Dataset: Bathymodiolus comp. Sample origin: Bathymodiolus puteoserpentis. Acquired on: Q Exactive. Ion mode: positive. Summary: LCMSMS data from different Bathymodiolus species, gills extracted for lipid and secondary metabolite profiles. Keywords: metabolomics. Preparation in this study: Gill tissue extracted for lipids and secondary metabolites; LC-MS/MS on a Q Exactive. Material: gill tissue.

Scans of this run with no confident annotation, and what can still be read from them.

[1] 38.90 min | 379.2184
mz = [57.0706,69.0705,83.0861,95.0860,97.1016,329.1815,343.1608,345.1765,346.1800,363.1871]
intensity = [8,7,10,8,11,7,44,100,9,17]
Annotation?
By mass alone: 97.1016 C7H13+, 95.0860 C7H11+, 83.0861 C6H11+, 69.0705 C5H9+. No confident formula. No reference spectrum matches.

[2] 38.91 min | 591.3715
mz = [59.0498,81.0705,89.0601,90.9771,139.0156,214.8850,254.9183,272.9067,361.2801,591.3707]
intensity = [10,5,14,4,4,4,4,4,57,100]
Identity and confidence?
By mass alone: 89.0601 C4H9O2+, 81.0705 C6H9+, 59.0498 C3H7O+. Often a marker: 89.0601 (polyethylene glycol unit); isomers are possible. No confident formula. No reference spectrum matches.

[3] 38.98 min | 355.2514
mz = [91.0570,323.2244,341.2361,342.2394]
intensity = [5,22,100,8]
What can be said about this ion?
Formula candidates: C19H36N2O2P+, score 0.08. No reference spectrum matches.

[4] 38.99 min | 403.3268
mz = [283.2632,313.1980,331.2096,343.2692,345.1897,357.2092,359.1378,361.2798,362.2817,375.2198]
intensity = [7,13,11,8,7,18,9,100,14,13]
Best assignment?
No confident formula. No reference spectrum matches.

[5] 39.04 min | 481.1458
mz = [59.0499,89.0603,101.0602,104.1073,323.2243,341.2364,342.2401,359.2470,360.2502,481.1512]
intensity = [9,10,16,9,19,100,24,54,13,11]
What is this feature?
By mass alone: 104.1073 C5H14NO+, 101.0602 C5H9O2+, 89.0603 C4H9O2+. No confident formula. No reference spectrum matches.

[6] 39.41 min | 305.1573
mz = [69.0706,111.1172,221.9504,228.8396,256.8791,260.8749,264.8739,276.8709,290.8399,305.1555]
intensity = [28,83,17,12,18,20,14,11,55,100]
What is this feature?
By mass alone: 111.1172 C8H15+, 69.0706 C5H9+. No confident formula. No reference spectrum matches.

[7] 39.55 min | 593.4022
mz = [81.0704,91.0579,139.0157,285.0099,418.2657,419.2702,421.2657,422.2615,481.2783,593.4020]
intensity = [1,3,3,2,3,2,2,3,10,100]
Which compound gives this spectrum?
Tentative composition C32H58NaO8+. This scan alone may not settle the call.

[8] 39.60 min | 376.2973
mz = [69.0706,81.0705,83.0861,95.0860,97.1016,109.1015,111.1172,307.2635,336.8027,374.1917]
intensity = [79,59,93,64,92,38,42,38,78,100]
ion = ["C5H9+","C6H9+","C6H11+","C7H11+","C7H13+","C8H13+","C8H15+","","",""]
Best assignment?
Ion formula C22H43KNO+; adduct and structure open. This ion alone may not settle the call. Confidence 0.95.

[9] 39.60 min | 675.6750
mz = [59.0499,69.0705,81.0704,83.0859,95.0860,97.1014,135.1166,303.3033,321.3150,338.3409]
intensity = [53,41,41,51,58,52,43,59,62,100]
ion = ["C3H7O+","C5H9+","C6H9+","C6H11+","C7H11+","C7H13+","C10H15+","","",""]
What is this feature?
Tentative composition C44H87N2O2+. This ion alone may not settle the call. Confidence 0.87.

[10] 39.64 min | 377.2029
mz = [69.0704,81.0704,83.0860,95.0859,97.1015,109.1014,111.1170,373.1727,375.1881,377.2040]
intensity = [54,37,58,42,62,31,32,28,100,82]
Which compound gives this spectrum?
Formula candidates: C15H29N4O7+, score 0.76; C26H30Cl+, score 0.19. If right, neutral C15H28N4O7, [M+H]+. Under C15H29N4O7+: peaks explained: 111.1170 C8H15+, 109.1014 C8H13+, 97.1015 C7H13+, 95.0859 C7H11+, 83.0860 C6H11+, 81.0704 C6H9+, 69.0704 C5H9+. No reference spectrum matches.

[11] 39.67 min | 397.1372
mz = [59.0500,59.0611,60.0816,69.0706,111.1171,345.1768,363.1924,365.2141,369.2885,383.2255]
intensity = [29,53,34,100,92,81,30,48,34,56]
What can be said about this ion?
By mass alone: 111.1171 C8H15+, 69.0706 C5H9+. No confident formula. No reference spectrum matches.

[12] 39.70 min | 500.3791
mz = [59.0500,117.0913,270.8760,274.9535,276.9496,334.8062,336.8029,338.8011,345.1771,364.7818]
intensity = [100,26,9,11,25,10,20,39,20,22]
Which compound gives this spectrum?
Ion formula C24H54NO9+; adduct and structure open. This ion alone may not settle the call.

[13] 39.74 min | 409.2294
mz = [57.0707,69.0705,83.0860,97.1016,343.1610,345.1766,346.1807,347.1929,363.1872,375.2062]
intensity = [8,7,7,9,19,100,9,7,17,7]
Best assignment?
By mass alone: 97.1016 C7H13+, 83.0860 C6H11+, 69.0705 C5H9+. No confident formula. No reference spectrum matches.

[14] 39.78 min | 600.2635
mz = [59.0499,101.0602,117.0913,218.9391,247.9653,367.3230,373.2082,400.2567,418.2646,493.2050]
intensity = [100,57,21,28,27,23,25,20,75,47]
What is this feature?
By mass alone: 117.0913 C6H13O2+, 101.0602 C5H9O2+. No confident formula. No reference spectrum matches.

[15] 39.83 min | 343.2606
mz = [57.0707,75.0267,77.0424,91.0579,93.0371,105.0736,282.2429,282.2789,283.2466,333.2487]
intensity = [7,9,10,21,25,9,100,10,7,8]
ion = ["C4H9+","","","","","","C17H32NO2+ (loss of CH3NO2)","","",""]
Annotation?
Tentative composition C18H35N2O4+. Confidence 0.73.

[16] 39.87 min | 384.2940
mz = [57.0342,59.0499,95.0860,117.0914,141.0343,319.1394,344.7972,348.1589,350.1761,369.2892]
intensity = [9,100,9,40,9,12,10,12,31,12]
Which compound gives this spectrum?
By mass alone: 117.0914 C6H13O2+, 95.0860 C7H11+, 57.0342 C3H5O+. No confident formula. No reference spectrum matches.

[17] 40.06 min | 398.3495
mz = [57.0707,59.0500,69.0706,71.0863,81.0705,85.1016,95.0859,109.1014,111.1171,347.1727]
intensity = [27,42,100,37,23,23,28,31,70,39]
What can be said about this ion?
Tentative composition C28H45O+. What was isolated is the M+1 isotope of that ion. Confidence 0.88.

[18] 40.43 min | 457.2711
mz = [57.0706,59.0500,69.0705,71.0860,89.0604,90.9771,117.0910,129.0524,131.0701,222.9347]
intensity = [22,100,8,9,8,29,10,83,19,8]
ion = ["C4H9+","C3H7O+","C5H9+","C5H11+","","","C6H13O2+","","C6H11O3+",""]
What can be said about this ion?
[M+K]+ of C26H42O4; a weak lead is Maxacalcitol, C=C1C(=CC=C2CCCC3(C)C2CCC3C(C)OCCC(C)(C)O)CC(O)CC1O or something close to it. This ion alone may not settle the call. Confidence 0.51.

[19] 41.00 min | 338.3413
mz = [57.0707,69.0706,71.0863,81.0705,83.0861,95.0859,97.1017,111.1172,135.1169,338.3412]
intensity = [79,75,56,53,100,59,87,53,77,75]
ion = ["C4H9+","C5H9+","C5H11+","C6H9+","C6H11+","C7H11+","C7H13+","C8H15+","C10H15+","C22H44NO+ precursor"]
Best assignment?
Tentatively the lipid FA 22:1 amide (C22H43NO, [M+H]+). Confidence 0.78.

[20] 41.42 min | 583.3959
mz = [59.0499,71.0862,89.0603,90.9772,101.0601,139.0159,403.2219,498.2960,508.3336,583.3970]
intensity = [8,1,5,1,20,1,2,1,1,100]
ion = ["C3H7O+","C5H11+","","","C5H9O2+","","","","","C34H56NaO6+ precursor"]
Annotation?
C34H56NaO6+; most likely C34H56O6 as [M+Na]+. No structure assigned. This ion alone may not settle the call. Confidence 0.76.

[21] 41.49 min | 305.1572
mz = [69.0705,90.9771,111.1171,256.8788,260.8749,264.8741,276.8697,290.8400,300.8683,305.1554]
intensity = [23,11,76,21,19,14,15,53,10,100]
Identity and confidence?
By mass alone: 111.1171 C8H15+, 69.0705 C5H9+. No confident formula. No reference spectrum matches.

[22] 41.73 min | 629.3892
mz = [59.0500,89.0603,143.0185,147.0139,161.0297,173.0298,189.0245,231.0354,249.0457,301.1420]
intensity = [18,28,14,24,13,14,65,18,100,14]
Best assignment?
By mass alone: 89.0603 C4H9O2+. Often a marker: 89.0603 (polyethylene glycol unit); isomers are possible. No confident formula. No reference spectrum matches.

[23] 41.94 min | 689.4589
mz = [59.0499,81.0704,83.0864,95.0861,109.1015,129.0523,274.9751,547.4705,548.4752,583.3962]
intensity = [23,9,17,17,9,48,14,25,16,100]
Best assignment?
By mass alone: 109.1015 C8H13+, 95.0861 C7H11+, 81.0704 C6H9+. No confident formula. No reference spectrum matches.

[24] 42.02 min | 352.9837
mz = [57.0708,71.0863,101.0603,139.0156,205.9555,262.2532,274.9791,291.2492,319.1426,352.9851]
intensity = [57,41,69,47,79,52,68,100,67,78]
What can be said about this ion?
By mass alone: 101.0603 C5H9O2+, 71.0863 C5H11+. No confident formula. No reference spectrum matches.

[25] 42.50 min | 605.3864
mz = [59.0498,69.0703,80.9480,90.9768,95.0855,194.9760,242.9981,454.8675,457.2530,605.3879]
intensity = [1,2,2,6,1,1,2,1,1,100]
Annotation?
By mass alone: 95.0855 C7H11+, 69.0703 C5H9+, 59.0498 C3H7O+. No confident formula. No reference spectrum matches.

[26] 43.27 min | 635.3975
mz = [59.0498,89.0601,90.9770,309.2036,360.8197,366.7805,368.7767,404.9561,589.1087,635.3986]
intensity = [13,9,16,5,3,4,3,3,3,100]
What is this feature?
By mass alone: 89.0601 C4H9O2+, 59.0498 C3H7O+. Often a marker: 89.0601 (polyethylene glycol unit); isomers are possible. No confident formula. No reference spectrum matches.

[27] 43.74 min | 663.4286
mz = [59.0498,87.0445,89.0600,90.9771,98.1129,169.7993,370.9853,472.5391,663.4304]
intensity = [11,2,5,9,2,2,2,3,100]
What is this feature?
By mass alone: 89.0600 C4H9O2+, 87.0445 C4H7O2+, 59.0498 C3H7O+. Often a marker: 89.0600 (polyethylene glycol unit); isomers are possible. No confident formula. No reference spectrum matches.

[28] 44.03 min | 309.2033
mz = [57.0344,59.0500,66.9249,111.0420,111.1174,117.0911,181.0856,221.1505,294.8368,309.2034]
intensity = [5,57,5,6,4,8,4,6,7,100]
ion = ["C3H5O+","C3H7O+","","C4H8NaO2+","C8H15+","C6H13O2+","","","","C16H30NaO4+ precursor"]
What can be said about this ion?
[M+Na]+ of C16H30O4; a weak lead is 2,2,4-Trimethyl-1,3-pentadienol diisobutyrate, CC(C)C(=O)OCC(C)(C)C(OC(=O)C(C)C)C(C)C or something close to it. Confidence 0.60.
Candidates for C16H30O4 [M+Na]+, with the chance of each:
2,2,4-Trimethyl-1,3-pentadienol diisobutyrate, CC(C)C(=O)OCC(C)(C)C(OC(=O)C(C)C)C(C)C 0.30
something else 0.70

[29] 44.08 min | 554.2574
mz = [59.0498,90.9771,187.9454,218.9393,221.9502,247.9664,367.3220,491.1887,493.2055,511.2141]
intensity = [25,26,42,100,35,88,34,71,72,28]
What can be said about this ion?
By mass alone: 59.0498 C3H7O+. No confident formula. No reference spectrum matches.

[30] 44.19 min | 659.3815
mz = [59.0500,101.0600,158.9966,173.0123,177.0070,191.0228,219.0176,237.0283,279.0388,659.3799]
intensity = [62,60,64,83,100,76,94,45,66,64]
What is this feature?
By mass alone: 101.0600 C5H9O2+. No confident formula. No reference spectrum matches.
